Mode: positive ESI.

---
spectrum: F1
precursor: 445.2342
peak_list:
  86.0940: 1
  120.0796: 2
  122.0346: 1
  129.1030: 1  # C6H13N2O+
  136.0774: 1
  137.0590: 19  # C8H9O2+
  151.0760: 1
  173.1286: 1
  179.0679: 2
  201.1243: 2  # C9H17N2O3+
  245.1874: 2
  249.1608: 1  # C14H21N2O2+
  250.1451: 28  # C17H18N2+•
  251.1481: 4
  267.1702: 29  # C14H23N2O3+
  268.1748: 4
  427.2277: 1
  443.1981: 2
  443.2493: 1
  445.2338: 100  # C24H33N2O6+ (precursor)
Annotation: [M+H]+ of C24H32N2O6; best candidate, uncertain: JBIR-94, COc1cc(CCC(=O)NCCCCNC(=O)CCc2ccc(O)c(OC)c2)ccc1O. Class: Phenols. Retention 3.4 min.
Chance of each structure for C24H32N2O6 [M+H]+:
  JBIR-94, COc1cc(CCC(=O)NCCCCNC(=O)CCc2ccc(O)c(OC)c2)ccc1O 65%
  other 35%

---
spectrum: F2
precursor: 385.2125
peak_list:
  86.0925: 7
  129.1014: 3  # C6H13N2O+
  140.0721: 3
  149.0596: 14  # C9H9O2+
  165.0958: 4
  173.0952: 4  # C12H13O+
  177.1109: 4
  205.0930: 3
  207.0663: 4
  220.1339: 50  # C13H18NO2+
  221.1327: 4  # C17H17+
  237.1603: 45  # C13H21N2O2+
  238.1620: 9
  281.1526: 4  # C19H21O2+
  337.1933: 3
  338.2519: 3
  341.1233: 3
  366.2000: 4
  366.2663: 4
  383.0323: 4
  383.2053: 6
  385.2112: 100  # C22H29N2O4+ (precursor)
Annotation: Best ion formula, uncertain: C22H29N2O4+. Retention 3.4 min.

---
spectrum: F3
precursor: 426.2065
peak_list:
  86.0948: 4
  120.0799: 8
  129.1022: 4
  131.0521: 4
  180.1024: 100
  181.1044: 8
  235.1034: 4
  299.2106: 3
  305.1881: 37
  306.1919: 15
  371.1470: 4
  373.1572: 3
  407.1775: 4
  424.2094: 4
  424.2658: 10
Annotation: Fragments with one fitting formula: 120.0799 C8H10N+. Candidate ion formulas, none certain: C20H32N3O5S+ 0.13. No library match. Retention 3.4 min.

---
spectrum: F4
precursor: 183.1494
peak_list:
  85.0610: 3
  148.0574: 4
  156.1379: 100  # C9H18NO+
  157.1415: 10
  159.9682: 10
  183.1491: 93  # C10H19N2O+ (precursor)
Annotation: Likely formula C10H18N2O ([M+H]+, ion C10H19N2O+). This scan alone may not settle the call. Retention 3.4 min.

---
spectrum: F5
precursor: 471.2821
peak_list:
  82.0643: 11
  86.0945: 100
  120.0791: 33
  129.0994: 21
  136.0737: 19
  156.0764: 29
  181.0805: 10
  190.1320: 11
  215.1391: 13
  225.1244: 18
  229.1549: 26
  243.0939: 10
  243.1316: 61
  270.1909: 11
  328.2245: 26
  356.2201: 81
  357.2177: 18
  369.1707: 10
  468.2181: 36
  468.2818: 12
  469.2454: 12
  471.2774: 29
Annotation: Best ion formula, uncertain: C22H39N4O7+. Retention 3.4 min.

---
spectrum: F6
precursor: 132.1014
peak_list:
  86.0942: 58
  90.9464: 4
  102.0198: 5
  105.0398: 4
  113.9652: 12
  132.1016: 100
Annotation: Composition C6H14NO2+; not identified further. This scan alone may not settle the call. Retention 3.5 min.

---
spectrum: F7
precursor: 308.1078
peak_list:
  84.0802: 4  # C5H10N+
  130.0652: 100  # C9H8N+
  131.0686: 11
  151.1151: 4
  306.2011: 6
  308.1060: 27  # C14H18N3O3S+ (precursor)
Annotation: Best ion formula, uncertain: C14H18N3O3S+. Retention 3.5 min.

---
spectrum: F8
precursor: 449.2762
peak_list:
  84.0802: 23  # C5H10N+
  86.0944: 89
  112.1104: 26
  130.0653: 24  # C9H8N+
  136.0819: 27
  143.1203: 27
  148.0621: 22  # C8H8N2O+•
  171.1131: 40  # C8H15N2O2+
  204.1388: 34  # C13H18NO+
  213.1235: 26  # C10H17N2O3+
  244.0966: 30  # C14H14NO3+
  260.2044: 26
  261.1819: 23  # C12H25N2O4+
  279.1694: 64  # C15H23N2O3+
  284.2005: 100  # C19H26NO+
  394.1775: 24
  422.8776: 26
  424.9913: 27
  425.0293: 24
  439.2272: 25
  447.2384: 74
  449.2816: 36
Annotation: Best ion formula, uncertain: C23H37N4O5+. Retention 3.5 min.

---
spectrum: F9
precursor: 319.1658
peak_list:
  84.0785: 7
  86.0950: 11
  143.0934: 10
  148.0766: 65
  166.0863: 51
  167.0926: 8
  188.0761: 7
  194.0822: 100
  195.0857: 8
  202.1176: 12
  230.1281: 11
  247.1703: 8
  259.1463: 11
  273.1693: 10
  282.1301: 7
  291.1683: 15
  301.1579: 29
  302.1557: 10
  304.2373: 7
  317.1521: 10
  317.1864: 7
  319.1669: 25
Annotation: Best ion formula, uncertain: C17H23N2O4+. Retention 3.6 min.

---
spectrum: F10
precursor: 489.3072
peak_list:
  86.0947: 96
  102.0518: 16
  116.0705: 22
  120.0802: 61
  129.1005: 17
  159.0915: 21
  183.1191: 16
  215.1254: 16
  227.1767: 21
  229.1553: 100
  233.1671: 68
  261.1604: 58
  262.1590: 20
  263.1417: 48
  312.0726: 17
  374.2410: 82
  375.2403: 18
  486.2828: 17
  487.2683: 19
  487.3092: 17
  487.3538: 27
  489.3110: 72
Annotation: Fragments with one fitting formula: 159.0915 C10H11N2+, 120.0802 C8H10N+, 116.0705 C5H10NO2+. Commonly read as 159.0915 (tryptophan immonium), 120.0802 (phenylalanine immonium), though other structures fit. No formula scored well. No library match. Retention 3.6 min.

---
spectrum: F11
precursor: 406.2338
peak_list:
  86.0952: 19
  100.0740: 12
  120.0793: 11
  127.0885: 12
  155.0781: 11
  166.0852: 17  # C9H12NO2+
  169.1319: 16
  175.1135: 10
  197.1250: 12
  213.1260: 15
  213.1597: 100  # C11H21N2O2+
  241.1566: 96  # C15H19N3+•
  271.0994: 10
  279.1745: 12  # C20H23O+
  293.1935: 14
  313.1136: 14
  355.1256: 11
  373.1249: 24
  398.8172: 10
  404.1991: 20
  404.2392: 11
  406.2317: 59  # C21H32N3O5+ (precursor)
Annotation: Likely formula C21H31N3O5 ([M+H]+, ion C21H32N3O5+). Class: Carboxylic acids and derivatives. Retention 3.6 min.

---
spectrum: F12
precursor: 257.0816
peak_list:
  84.0821: 2
  95.0482: 2  # C6H7O+
  107.0462: 2
  123.0438: 23  # C7H7O2+
  123.9633: 1
  124.0454: 3
  135.0463: 4
  137.0210: 4
  153.0564: 1
  163.0382: 19  # C9H7O3+
  170.0891: 1
  181.0704: 1
  189.1230: 1
  203.1587: 2
  208.1870: 2
  211.0747: 2  # C14H11O2+
  222.1350: 1
  228.0719: 2
  229.0812: 2
  239.1507: 2
  255.0659: 11
  257.0821: 100  # C15H13O4+ (precursor)
Annotation: [M+H]+ of C15H12O4; a weak lead is Dihydrodaidzein, O=C1c2ccc(O)cc2OCC1c1ccc(O)cc1 or something close to it. Retention 3.6 min.
Chance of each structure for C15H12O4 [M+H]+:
  Dihydrodaidzein, O=C1c2ccc(O)cc2OCC1c1ccc(O)cc1 43%
  6-hydroxy-3-(4-hydroxyphenyl)-2,3-dihydrochromen-4-one, O=C1c2cc(O)ccc2OCC1c1ccc(O)cc1 12%
  other 45%

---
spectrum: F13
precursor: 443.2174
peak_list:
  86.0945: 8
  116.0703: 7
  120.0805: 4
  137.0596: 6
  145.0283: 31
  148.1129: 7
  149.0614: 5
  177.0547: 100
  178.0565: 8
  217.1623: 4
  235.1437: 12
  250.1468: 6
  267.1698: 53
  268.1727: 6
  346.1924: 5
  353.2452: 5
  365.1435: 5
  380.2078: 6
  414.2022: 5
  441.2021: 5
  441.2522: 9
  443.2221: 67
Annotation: Fragments with one fitting formula: 116.0703 C5H10NO2+. No formula scored well. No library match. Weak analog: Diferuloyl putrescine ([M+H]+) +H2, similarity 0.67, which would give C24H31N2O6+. Retention 3.7 min.

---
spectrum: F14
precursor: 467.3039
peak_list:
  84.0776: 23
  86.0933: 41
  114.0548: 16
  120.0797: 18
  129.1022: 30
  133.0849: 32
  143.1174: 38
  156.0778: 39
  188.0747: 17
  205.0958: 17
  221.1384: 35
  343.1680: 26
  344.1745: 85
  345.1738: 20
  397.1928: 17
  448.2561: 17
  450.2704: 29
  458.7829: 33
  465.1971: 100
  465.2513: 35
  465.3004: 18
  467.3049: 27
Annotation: Fragments with one fitting formula: 114.0548 C5H8NO2+. No formula scored well. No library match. Retention 3.7 min.

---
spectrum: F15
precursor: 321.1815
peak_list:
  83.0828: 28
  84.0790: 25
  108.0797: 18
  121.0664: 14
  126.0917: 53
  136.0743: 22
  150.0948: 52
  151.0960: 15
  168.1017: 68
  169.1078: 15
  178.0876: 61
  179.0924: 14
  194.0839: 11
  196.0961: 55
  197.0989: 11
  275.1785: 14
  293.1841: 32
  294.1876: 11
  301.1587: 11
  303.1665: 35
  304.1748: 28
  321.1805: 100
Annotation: Likely formula C17H24N2O4 ([M+H]+, ion C17H25N2O4+). Retention 3.8 min.

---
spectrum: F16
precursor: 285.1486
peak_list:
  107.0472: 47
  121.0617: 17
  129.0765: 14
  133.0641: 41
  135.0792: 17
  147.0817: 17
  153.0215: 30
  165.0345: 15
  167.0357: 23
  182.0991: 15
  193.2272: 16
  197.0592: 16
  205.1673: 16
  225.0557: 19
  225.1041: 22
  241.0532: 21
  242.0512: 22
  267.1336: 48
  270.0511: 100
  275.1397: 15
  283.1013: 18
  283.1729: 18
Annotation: Best ion formula, uncertain: C18H21O3+. Retention 3.8 min.

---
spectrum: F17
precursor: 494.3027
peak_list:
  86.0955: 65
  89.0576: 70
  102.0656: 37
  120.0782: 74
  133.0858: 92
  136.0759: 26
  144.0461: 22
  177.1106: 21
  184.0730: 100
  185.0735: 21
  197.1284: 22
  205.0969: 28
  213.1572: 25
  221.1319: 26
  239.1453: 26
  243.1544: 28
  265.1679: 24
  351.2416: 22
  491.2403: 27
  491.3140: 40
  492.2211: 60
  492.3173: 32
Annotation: Fragments with one fitting formula: 136.0759 C8H10NO+, 102.0656 C3H8N3O+, 86.0955 C5H12N+. Commonly read as 136.0759 (tyrosine immonium), though other structures fit. No formula scored well. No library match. Retention 3.8 min.

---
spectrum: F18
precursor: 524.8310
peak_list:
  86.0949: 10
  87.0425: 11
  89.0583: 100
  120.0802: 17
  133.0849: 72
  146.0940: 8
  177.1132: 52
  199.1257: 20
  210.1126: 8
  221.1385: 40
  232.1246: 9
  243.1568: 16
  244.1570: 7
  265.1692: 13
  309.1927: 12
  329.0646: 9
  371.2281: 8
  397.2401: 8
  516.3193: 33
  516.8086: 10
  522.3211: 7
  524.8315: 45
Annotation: Fragments with one fitting formula: 120.0802 C8H10N+. Commonly read as 120.0802 (phenylalanine immonium), though other structures fit. No formula scored well. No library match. Retention 3.9 min.

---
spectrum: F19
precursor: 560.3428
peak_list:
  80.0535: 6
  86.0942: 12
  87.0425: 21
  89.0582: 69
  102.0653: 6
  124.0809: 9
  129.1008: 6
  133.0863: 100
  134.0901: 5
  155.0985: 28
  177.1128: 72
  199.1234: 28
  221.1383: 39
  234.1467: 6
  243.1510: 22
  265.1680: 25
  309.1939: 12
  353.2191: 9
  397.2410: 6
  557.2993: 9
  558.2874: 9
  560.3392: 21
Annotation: Fragments with one fitting formula: 133.0863 C6H13O3+, 102.0653 C3H8N3O+. Commonly read as 133.0863 (polyethylene glycol unit), though other structures fit. No formula scored well. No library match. Retention 4.0 min.

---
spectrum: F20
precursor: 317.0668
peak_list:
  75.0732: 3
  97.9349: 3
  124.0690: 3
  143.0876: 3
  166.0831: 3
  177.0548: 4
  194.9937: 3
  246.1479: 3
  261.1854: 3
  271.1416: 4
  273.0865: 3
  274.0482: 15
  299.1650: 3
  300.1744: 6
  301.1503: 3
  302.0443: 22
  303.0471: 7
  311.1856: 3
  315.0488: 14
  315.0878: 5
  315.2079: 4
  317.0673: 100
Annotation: Best ion formula, uncertain: C16H13O7+. Retention 4.1 min.

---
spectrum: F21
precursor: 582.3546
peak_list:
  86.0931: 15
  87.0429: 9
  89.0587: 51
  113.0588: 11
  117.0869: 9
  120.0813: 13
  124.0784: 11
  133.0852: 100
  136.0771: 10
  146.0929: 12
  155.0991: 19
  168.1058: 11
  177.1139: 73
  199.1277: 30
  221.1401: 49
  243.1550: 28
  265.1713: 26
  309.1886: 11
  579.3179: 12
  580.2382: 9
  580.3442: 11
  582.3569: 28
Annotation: Fragments with one fitting formula: 120.0813 C8H10N+, 89.0587 C4H9O2+. Commonly read as 89.0587 (polyethylene glycol unit), though other structures fit. No formula scored well. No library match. Retention 4.1 min.

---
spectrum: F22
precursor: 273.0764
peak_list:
  95.0488: 3  # C6H7O+
  107.0473: 6
  123.0433: 30  # C7H7O2+
  124.0461: 2
  151.0397: 9  # C8H7O3+
  152.0409: 1
  153.0182: 5  # C7H5O4+
  179.0336: 21  # C9H7O4+
  180.0388: 1
  181.0645: 2  # C13H9O+
  199.0746: 3  # C13H11O2+
  225.0567: 3
  226.0577: 2
  227.0701: 10  # C14H11O3+
  245.0809: 2  # C14H13O4+
  255.0656: 13  # C15H11O4+
  256.0694: 3
  273.0762: 100  # C15H13O5+ (precursor)
Annotation: [M+H]+ of C15H12O5; best candidate, uncertain: BIDD:ER0071, O=C1c2c(O)cc(O)cc2OCC1c1ccc(O)cc1. Class: Isoflavonoids. Retention 4.1 min.
Chance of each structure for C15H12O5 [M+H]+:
  BIDD:ER0071, O=C1c2c(O)cc(O)cc2OCC1c1ccc(O)cc1 52%
  6-Hydroxydihydrodaidzein, O=C1c2cc(O)c(O)cc2OCC1c1ccc(O)cc1 18%
  8-Hydroxydihydrodaidzein, O=C1c2ccc(O)c(O)c2OCC1c1ccc(O)cc1 5%
  7,8-dihydroxy-3-(4-hydroxyphenyl)-3,4-dihydrochromen-2-one, O=C1Oc2c(ccc(O)c2O)CC1c1ccc(O)cc1 4%
  other 21%

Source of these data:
Sample origin: Mus musculus
Mass spectrometer: maXis
Health: no IgA
Time: 11 months
Antibiotics: none
Extract: ethanol-water (9:1)
Strain: C57Bl/6
Method: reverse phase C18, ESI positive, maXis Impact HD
Treatment: normal chow diet
Material: feces
Genotype: Iga knockout
Data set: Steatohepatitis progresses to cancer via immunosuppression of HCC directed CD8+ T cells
